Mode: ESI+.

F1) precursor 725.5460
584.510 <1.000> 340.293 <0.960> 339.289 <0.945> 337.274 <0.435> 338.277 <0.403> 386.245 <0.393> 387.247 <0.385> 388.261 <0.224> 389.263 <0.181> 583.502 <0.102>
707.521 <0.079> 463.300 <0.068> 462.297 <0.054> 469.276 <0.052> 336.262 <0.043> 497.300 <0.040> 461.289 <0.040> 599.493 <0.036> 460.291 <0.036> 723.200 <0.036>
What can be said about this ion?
Best ion formula, uncertain: C42H78O7P+. Another ion of the same compound would help confirm this. Confidence 0.54. Eluted at 6.4 min.
Peak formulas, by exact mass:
497.300 = C27H46O6P+
388.261 = C24H36O4+•
339.289 = C21H39O3+
337.274 = C21H37O3+

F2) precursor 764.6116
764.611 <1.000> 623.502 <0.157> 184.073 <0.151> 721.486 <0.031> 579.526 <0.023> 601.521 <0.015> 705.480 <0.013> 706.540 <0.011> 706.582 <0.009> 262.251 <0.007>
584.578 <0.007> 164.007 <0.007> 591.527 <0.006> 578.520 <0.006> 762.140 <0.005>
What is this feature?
Tentatively the lipid PC O-34:0;O (C42H86NO8P, [M+H]+). Confidence 0.61. Eluted at 6.5 min.
Peak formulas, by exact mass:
764.611 = precursor
706.540 = C38H77NO8P+ (C4H10 lost)
623.502 = C34H72O7P+
601.521 = C39H69O4+
584.578 = C40H74NO+
262.251 = C18H32N+
184.073 = C5H15NO4P+

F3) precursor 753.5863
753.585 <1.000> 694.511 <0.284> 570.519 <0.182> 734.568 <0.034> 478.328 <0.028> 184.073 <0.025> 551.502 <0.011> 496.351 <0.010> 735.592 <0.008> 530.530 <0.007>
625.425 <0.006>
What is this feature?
C41H83N2NaO6P+; most likely C41H83N2O6P as [M+Na]+. No structure assigned. Confidence 0.83. Eluted at 6.5 min.
Peak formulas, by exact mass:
753.585 = precursor
694.511 = C38H74NNaO6P+ (C3H9N lost)

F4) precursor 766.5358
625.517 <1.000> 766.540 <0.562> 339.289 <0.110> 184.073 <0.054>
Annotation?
Composition C43H77NO8P+; not identified further. Eluted at 6.5 min.

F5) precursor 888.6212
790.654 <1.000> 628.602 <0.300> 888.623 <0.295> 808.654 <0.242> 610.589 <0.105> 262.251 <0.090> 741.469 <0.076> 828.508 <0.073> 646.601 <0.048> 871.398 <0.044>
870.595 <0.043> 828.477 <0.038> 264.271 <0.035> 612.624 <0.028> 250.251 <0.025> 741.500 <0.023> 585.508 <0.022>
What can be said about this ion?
Tentatively the lipid SHexCer 42:3;O2 (C48H89NO11S, [M+H]+). Confidence 0.98. Eluted at 6.5 min.
Peak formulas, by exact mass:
888.623 = precursor
790.654 = C48H88NO7+ (H2O4S lost)
646.601 = C38H80NO6+
628.602 = C42H78NO2+

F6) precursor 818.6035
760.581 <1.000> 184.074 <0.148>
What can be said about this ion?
Tentatively the lipid PC O-40:7 (C48H84NO7P, [M+H]+). Confidence 0.70. Eluted at 6.6 min.
Peak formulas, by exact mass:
760.581 = C46H81O6P+•
184.074 = C5H15NO4P+

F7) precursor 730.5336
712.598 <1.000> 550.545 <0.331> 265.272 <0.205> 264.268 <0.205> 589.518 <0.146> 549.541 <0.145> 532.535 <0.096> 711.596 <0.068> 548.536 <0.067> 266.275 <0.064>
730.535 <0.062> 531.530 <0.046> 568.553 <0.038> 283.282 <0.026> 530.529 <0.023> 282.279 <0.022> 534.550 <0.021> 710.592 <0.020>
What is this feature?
Composition C40H77NO8P+; not identified further. Some main peaks are unassigned, so the spectrum may be mixed. Eluted at 6.8 min.

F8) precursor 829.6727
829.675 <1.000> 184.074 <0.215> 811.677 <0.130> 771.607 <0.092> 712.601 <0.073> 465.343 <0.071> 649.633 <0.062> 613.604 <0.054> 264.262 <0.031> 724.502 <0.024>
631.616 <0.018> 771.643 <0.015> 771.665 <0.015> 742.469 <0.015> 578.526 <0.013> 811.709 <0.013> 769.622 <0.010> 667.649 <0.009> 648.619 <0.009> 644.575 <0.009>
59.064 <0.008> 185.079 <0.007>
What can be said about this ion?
Best ion formula, uncertain: C47H94N2O7P+. Confidence 0.74. Eluted at 6.8 min.
Peak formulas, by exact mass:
829.675 = precursor
771.665 = C46H92O6P+ (CH2N2O lost)
769.622 = C44H86N2O6P+ (C3H8O lost)
712.601 = C42H83NO5P+
644.575 = C38H79NO4P+
578.526 = C33H73NO4P+
465.343 = C23H50N2O5P+
184.074 = C5H15NO4P+

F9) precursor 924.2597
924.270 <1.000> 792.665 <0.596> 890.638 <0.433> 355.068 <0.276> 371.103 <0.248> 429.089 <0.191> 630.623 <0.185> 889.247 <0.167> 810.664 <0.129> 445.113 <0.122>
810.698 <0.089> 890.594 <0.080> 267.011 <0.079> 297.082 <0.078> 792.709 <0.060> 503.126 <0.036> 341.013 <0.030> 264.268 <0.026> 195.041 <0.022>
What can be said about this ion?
Reads as siloxane background ion. This scan alone may not settle the call. Confidence 0.93. Eluted at 6.8 min.

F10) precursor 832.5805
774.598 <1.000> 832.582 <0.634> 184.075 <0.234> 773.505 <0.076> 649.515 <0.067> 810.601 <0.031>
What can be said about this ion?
Best ion formula, uncertain: C46H84NNaO8P+. Another ion of the same compound would help confirm this. Eluted at 6.9 min.

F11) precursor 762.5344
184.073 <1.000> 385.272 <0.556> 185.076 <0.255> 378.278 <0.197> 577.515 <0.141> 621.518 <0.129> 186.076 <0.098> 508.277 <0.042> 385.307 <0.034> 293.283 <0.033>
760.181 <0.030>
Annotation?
Best ion formula, uncertain: C44H77NO7P+. Confidence 0.78. Eluted at 7.0 min.
Peak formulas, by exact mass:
577.515 = C37H69O4+
184.073 = C5H15NO4P+

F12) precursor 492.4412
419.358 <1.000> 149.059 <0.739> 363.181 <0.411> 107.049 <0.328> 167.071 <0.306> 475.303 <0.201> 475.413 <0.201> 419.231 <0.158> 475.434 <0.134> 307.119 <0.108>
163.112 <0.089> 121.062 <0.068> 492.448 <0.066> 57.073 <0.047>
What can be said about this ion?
Best ion formula, uncertain: C31H58NO3+. This scan alone may not settle the call. Some main peaks are unassigned, so the spectrum may be mixed. Eluted at 7.0 min.

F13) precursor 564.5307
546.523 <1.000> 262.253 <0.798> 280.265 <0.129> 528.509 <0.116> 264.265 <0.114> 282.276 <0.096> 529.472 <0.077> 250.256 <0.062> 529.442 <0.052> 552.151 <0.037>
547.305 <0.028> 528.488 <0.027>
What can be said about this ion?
Tentatively the lipid Cer 36:2;O2 (C36H69NO3, [M+H]+). Confidence 0.57. Eluted at 7.1 min.
Peak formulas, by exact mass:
546.523 = C36H68NO2+ (H2O lost)
280.265 = C18H34NO+
262.253 = C18H32N+

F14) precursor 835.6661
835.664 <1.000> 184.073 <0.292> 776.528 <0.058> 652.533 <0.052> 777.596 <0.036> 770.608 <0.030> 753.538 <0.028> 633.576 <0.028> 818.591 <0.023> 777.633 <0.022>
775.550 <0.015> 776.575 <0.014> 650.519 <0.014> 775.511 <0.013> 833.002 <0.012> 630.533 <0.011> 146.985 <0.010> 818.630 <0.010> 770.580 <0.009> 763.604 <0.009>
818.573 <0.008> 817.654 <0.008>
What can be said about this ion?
C49H92N2O6P+; most likely C49H91N2O6P as [M+H]+. No structure assigned. Confidence 0.73. Eluted at 7.1 min.
Peak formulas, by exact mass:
835.664 = precursor
770.608 = C47H83N2O4P+•
652.533 = C38H73N2O4P+•
184.073 = C5H15NO4P+

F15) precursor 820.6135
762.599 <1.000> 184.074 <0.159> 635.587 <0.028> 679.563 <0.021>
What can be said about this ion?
Best ion formula, uncertain: C48H87NO7P+. This scan alone may not settle the call. Eluted at 7.1 min.

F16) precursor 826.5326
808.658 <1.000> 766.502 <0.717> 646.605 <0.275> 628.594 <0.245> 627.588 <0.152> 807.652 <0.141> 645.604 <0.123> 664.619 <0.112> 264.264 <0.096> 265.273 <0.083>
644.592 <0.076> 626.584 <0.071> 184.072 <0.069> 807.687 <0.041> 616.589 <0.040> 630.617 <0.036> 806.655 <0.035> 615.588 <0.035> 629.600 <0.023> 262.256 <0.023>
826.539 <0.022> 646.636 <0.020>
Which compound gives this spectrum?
Best ion formula, uncertain: C48H77NO8P+. Some main peaks are unassigned, so the spectrum may be mixed. Eluted at 7.4 min.

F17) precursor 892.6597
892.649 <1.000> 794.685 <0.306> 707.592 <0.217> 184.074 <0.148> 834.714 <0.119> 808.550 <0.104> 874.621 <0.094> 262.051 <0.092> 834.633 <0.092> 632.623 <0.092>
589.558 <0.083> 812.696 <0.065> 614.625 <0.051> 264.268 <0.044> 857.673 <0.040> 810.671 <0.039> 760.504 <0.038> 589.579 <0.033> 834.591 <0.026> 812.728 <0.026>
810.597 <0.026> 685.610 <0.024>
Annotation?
Tentatively the lipid PI-Cer 42:0;O3 (C48H96NO12P, [M+H-H2O]+). Confidence 0.56. Eluted at 7.4 min.
Peak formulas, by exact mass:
812.696 = C48H94NO8+ (HPO3 lost)
810.597 = C46H85NO8P+ (C2H10O3 lost)
794.685 = C48H92NO7+ (H3PO4 lost)
707.592 = C40H84O7P+
685.610 = C45H81O4+
614.625 = C42H80NO+
589.558 = C39H73O3+
264.268 = C18H34N+

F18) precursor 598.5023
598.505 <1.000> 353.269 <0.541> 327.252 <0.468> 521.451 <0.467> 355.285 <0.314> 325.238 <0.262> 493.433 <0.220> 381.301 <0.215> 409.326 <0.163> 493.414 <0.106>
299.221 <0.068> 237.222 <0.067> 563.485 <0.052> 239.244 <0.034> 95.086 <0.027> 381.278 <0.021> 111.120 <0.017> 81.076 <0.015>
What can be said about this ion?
C35H68NO6+; most likely C35H64O6 as [M+NH4]+. No structure assigned. Confidence 0.92. Eluted at 7.5 min.
Peak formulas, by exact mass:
598.505 = precursor
493.414 = C30H55NO4+•
381.301 = C23H41O4+
355.285 = C21H39O4+
353.269 = C21H37O4+
327.252 = C19H35O4+
325.238 = C19H33O4+
299.221 = C17H31O4+
237.222 = C16H29O+
95.086 = C7H11+

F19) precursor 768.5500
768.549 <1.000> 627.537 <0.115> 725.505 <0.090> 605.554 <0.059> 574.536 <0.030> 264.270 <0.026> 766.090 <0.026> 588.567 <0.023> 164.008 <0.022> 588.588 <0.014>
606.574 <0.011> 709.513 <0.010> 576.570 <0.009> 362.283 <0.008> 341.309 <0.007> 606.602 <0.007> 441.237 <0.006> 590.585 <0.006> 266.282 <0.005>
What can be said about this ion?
Likely the lipid PE 38:4 (C43H78NO8P, [M+H]+). Confidence 0.73. Eluted at 7.5 min.
Peak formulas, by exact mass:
768.549 = precursor
709.513 = C41H74O7P+ (C2H5NO lost)
627.537 = C41H71O4+
590.585 = C39H76NO2+
576.570 = C38H74NO2+
264.270 = C18H34N+

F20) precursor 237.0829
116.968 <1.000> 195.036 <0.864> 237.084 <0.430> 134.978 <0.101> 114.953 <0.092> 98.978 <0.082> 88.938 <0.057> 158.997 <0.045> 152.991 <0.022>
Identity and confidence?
Reads as calcium adduct ion (CaC8H21O3S+). Confidence 0.93. Eluted at 7.5 min.

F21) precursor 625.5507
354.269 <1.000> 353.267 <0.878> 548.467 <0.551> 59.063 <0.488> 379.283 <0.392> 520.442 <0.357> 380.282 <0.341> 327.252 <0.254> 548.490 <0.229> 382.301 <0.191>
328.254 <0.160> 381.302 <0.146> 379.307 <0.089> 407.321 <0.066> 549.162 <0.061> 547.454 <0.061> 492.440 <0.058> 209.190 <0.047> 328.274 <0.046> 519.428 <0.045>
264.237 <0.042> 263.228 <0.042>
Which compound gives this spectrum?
Best ion formula, uncertain: C37H73N2O5+. Another ion of the same compound would help confirm this. Eluted at 7.5 min.

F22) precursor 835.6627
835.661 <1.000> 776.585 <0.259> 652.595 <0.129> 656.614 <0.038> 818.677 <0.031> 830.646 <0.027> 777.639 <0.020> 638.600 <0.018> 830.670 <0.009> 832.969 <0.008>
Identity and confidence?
Composition C47H93N2NaO6P+; not identified further. Eluted at 7.6 min.

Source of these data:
Organism: Mus musculus
Method: positive ion mode
Health: control
Genotype: db/m control
Material: Sciatic Nerve
Data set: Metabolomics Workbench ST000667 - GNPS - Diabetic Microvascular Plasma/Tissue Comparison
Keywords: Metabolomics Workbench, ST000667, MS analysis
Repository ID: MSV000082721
